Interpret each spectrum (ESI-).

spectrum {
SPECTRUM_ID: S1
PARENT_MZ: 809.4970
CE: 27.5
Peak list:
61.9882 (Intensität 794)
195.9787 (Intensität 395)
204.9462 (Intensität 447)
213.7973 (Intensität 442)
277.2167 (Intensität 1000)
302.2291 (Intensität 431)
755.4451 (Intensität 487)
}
Tentative composition C44H74O11P-. Some main peaks are unassigned, so the spectrum may be mixed.

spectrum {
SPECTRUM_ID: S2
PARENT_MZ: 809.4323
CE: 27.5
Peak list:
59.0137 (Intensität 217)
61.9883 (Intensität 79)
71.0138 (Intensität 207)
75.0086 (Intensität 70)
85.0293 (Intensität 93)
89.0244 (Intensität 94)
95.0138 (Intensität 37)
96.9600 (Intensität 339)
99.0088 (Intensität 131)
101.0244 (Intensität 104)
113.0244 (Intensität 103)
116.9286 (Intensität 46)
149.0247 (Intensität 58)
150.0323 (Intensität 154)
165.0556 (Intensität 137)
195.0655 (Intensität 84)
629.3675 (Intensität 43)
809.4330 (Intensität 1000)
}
Composition C42H65O15-; not identified further. Likely class: Prenol lipids. (p = 1.00).
Peak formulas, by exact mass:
59.0137 = C2H3O2-
71.0138 = C3H3O2-
75.0086 = C2H3O3-
85.0293 = C4H5O2-
89.0244 = C3H5O3-
95.0138 = C5H3O2-
99.0088 = C4H3O3-
101.0244 = C4H5O3-
113.0244 = C5H5O3-
149.0247 = C8H5O3-
150.0323 = C8H6O3-•
165.0556 = C9H9O3-
809.4330 = C42H65O15- precursor

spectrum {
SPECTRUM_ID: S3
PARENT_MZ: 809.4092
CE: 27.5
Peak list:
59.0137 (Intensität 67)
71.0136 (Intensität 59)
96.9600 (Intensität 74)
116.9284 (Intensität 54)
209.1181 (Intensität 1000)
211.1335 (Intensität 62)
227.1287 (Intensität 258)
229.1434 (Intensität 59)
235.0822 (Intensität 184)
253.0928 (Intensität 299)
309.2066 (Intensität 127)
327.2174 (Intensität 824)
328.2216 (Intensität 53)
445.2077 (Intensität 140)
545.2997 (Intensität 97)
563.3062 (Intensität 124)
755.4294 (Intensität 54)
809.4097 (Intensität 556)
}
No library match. No formula scored well. Small ions: 71.0136 C3H3O2-, 59.0137 C2H3O2-.

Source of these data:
Organism listed for the study: Camellia sinensis
Mass spectrometer: Q Exactive
Study: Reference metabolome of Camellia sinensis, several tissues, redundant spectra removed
